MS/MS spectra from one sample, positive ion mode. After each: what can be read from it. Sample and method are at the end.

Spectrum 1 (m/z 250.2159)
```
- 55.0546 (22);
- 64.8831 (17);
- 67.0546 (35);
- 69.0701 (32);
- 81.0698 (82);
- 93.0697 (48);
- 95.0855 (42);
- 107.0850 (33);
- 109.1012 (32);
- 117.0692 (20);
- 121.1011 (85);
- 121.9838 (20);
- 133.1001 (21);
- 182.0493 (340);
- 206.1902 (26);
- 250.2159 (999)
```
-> Composition C16H28NO+; not identified further. This scan alone may not settle the call. RT = 4.3 min

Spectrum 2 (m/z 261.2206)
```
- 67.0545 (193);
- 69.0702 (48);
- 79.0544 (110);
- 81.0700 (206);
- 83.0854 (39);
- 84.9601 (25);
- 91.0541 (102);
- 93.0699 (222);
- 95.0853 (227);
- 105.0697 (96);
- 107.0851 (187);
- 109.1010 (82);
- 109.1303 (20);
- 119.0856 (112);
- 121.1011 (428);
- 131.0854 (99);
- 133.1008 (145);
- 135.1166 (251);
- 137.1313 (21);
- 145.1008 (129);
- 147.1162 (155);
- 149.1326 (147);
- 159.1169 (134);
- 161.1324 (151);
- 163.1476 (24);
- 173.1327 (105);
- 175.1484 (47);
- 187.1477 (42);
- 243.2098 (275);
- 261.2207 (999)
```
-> Mass differences fit H2O to 243.2098. Tentatively the lipid FA 18:3 (C18H30O2, [M+H-H2O]+). Confidence 0.53. RT = 6.2 min

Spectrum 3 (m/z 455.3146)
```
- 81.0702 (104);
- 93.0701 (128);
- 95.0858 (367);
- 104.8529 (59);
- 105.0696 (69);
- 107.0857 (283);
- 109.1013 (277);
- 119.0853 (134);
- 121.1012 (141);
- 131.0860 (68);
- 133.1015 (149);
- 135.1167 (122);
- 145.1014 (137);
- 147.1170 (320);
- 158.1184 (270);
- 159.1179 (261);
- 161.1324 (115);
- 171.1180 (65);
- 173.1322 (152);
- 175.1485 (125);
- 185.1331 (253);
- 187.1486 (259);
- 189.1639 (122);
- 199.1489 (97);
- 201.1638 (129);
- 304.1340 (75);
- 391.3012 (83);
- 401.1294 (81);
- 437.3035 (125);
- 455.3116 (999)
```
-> Mass differences fit H2O to 437.3035. Low-mass fragments fit 173.1322 C13H17+, 147.1170 C11H15+, 145.1014 C11H13+, 133.1015 C10H13+, 121.1012 C9H13+, 109.1013 C8H13+, 107.0857 C8H11+, 95.0858 C7H11+. Formula: undetermined. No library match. RT = 5.1 min

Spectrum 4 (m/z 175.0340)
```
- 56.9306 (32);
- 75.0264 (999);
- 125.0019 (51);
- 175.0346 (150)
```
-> Ranked ion formulas (unconfirmed): C8H12ClS+ (58% of fragment height). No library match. RT = 1.0 min

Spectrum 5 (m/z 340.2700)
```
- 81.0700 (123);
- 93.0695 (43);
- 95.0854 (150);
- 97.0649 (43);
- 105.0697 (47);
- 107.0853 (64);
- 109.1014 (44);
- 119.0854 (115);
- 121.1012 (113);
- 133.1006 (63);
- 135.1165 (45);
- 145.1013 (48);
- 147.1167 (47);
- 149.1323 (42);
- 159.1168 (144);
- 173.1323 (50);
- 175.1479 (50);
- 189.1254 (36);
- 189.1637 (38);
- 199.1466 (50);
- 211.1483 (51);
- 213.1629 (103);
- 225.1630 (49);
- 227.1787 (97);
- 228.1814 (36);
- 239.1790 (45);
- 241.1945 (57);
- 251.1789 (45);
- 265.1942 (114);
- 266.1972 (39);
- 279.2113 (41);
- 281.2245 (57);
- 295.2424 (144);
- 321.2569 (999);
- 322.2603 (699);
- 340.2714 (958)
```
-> Mass differences fit H2O to 322.2603. Low-mass fragments fit 133.1006 C10H13+, 121.1012 C9H13+, 119.0854 C9H11+, 107.0853 C8H11+, 95.0854 C7H11+, 81.0700 C6H9+. Formula: undetermined. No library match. RT = 5.8 min

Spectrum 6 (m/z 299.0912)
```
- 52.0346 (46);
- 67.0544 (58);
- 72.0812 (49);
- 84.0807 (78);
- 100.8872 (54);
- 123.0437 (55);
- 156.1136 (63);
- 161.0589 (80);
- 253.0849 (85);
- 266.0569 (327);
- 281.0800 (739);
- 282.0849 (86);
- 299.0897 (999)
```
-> Mass differences fit H2O to 281.0800, CH2O2 to 253.0849. Low-mass fragments fit 84.0807 C5H10N+, 72.0812 C4H10N+, 67.0544 C5H7+. Formula: undetermined. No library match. RT = 3.2 min

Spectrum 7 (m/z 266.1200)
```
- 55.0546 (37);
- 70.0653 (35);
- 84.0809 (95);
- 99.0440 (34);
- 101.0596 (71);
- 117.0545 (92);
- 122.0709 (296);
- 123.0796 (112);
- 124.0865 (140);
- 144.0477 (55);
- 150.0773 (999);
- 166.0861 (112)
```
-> Low-mass fragments fit 150.0773 C6H8N5+, 124.0865 C6H10N3+, 101.0596 C5H9O2+, 84.0809 C5H10N+. Formula: undetermined. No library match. RT = 0.5 min

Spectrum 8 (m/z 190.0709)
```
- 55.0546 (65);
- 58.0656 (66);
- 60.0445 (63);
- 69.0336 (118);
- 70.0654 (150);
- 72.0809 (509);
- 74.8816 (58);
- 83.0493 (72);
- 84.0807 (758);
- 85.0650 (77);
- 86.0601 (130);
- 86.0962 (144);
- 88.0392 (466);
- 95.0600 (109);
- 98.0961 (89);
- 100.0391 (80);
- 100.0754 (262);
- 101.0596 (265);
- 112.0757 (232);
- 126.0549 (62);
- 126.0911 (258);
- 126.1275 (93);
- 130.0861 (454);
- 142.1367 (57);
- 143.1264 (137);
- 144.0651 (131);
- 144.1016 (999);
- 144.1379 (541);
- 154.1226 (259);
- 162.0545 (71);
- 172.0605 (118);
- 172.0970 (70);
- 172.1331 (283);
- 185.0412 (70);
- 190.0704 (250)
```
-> Mass differences fit H2O to 172.0605, CH2O2 to 144.0651. Likely formula C7H11NO5 ([M+H]+, ion C7H12NO5+). Confidence 0.80. RT = 0.4 min

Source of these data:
Source: Mus musculus
Instrument: Q Exactive
Extract: methanol-water (1:1)
Material: stool
Strain: C57BL/6N
Sleep: ad libitum
Time: necropsy
Latitude and longitude as deposited: 42.06 N, 87.67 W
Treatment: BBS (control)
Method: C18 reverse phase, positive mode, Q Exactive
Title: ONR Primary - Stool
MassIVE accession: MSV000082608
